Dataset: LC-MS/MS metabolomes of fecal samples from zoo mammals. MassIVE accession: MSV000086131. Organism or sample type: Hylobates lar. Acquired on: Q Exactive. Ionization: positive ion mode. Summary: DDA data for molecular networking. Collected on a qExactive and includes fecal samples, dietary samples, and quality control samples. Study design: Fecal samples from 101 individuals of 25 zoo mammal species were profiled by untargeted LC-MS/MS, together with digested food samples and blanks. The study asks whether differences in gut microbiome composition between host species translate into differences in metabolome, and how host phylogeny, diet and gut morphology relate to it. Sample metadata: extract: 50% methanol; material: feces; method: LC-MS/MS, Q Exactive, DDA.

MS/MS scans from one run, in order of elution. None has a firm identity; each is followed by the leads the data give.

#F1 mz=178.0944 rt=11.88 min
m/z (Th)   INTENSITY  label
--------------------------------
155.9748   39
137.0685   1000       C5H10N2NaO+ (C2H3N lost)
136.0867   28
119.0491   430
91.0541    39
88.0216    27
58.0654    220        C3H8N+
Annotation?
Ion formula probably C7H13N3NaO+. This scan alone may not settle the call. Estimated probability 0.72.

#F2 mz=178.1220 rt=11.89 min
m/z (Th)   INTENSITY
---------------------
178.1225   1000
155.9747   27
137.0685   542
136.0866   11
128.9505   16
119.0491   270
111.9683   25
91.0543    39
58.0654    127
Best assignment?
Ion C11H16NO+, likely [M]+ of C11H16NO; structure open.

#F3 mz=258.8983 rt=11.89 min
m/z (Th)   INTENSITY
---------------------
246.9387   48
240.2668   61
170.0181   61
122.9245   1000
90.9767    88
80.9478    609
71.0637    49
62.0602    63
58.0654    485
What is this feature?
Reads as inorganic or metal-containing ion. Estimated probability 0.80.

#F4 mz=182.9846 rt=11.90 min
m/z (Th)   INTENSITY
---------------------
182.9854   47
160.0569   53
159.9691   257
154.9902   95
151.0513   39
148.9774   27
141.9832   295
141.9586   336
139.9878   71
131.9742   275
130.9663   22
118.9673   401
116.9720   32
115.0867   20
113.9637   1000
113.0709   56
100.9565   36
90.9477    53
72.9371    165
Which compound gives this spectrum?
Reads as inorganic or metal-containing ion. Estimated probability 0.80.

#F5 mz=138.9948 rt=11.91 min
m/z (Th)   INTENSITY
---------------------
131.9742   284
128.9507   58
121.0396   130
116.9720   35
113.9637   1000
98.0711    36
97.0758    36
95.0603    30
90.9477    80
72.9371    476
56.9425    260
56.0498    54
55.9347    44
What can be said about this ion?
Reads as inorganic or metal-containing ion. Estimated probability 0.80.

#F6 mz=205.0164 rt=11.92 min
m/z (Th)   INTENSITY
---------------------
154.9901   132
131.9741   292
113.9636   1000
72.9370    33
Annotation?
Reads as inorganic or metal-containing ion. Estimated probability 0.80.

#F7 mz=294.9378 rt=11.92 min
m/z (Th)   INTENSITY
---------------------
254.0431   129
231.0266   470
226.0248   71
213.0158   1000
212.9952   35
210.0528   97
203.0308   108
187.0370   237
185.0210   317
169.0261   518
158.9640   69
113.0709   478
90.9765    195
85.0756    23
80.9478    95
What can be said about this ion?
Reads as inorganic or metal-containing ion. This scan alone may not settle the call. Estimated probability 0.78.

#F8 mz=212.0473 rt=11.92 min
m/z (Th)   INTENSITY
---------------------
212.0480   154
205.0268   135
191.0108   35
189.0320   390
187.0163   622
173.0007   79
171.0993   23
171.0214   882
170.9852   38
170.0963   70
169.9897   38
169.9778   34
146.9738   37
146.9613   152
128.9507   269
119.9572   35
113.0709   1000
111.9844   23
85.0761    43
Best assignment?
Reads as iron adduct ion (FeC7H14N3O+). Estimated probability 0.94.

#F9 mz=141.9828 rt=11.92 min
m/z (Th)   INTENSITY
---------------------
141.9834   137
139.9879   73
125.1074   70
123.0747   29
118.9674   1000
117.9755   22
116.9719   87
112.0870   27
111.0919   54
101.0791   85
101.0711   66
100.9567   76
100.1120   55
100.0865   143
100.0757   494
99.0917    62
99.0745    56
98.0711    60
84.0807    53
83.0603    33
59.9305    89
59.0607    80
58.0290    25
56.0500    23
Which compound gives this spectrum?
Reads as inorganic or metal-containing ion. This scan alone may not settle the call. Estimated probability 0.78.

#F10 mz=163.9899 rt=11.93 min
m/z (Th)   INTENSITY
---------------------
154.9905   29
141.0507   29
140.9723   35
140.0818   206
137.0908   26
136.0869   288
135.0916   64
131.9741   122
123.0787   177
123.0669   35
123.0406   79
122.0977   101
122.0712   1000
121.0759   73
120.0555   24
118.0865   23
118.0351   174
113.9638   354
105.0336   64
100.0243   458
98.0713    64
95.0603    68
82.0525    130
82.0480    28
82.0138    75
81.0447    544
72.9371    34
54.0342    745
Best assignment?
Not annotated.

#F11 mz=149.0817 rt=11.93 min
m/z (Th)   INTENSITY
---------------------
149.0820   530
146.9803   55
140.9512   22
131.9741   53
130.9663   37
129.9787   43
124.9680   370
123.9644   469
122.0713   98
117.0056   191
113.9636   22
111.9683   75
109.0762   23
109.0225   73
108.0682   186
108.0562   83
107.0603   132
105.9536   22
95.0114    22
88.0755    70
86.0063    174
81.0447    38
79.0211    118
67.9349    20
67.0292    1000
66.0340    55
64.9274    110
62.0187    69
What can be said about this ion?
Ion formula probably C7H9N4+. This scan alone may not settle the call.

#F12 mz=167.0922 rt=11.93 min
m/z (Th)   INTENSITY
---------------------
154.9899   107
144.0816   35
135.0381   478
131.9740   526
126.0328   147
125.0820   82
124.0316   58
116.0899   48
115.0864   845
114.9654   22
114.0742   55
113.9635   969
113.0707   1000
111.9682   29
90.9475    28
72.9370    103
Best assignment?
Ion formula probably C7H11N4O+. This scan alone may not settle the call. Much of the strong signal is not assigned to this ion.

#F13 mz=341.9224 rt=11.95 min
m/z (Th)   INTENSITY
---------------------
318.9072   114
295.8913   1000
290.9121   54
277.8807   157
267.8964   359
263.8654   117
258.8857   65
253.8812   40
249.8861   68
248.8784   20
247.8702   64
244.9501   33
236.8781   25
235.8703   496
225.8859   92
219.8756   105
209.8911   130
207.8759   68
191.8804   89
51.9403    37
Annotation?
Reads as inorganic or metal-containing ion. Estimated probability 0.80.

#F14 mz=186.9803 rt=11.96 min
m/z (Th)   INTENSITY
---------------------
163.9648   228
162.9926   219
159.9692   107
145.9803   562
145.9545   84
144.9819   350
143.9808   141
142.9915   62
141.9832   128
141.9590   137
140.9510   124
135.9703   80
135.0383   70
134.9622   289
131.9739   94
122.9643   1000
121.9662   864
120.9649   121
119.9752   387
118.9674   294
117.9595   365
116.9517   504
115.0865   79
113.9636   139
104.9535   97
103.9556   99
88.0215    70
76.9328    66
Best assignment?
Reads as inorganic or metal-containing ion. Estimated probability 0.80.

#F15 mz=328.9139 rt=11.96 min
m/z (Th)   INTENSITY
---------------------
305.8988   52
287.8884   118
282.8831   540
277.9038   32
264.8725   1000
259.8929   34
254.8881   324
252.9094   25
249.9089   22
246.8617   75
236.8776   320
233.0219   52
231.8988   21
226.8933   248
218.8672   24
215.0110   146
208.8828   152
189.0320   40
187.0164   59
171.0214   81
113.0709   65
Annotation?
Reads as inorganic or metal-containing ion. Estimated probability 0.80.

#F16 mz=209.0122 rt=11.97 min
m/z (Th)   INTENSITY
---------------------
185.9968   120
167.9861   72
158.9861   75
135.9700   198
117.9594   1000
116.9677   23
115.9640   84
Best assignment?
Reads as inorganic or metal-containing ion. Estimated probability 0.80.

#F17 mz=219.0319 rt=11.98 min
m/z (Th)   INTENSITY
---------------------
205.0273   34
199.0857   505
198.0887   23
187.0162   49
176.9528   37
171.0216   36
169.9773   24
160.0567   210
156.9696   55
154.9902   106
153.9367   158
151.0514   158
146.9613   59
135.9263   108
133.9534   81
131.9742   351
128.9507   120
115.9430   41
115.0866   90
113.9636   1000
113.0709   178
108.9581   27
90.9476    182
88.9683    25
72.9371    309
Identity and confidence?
Reads as inorganic or metal-containing ion. Estimated probability 0.80.

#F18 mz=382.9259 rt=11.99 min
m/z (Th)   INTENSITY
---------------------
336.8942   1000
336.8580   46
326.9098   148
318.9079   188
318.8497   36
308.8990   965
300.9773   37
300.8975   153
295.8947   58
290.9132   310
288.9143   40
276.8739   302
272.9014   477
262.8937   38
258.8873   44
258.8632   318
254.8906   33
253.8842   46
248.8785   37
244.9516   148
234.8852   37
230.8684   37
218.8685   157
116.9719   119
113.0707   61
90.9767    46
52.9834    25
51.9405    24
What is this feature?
Reads as inorganic or metal-containing ion. Estimated probability 0.80.

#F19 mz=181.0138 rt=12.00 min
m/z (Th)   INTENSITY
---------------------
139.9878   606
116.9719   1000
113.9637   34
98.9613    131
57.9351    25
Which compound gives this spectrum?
Reads as inorganic or metal-containing ion. Estimated probability 0.80.
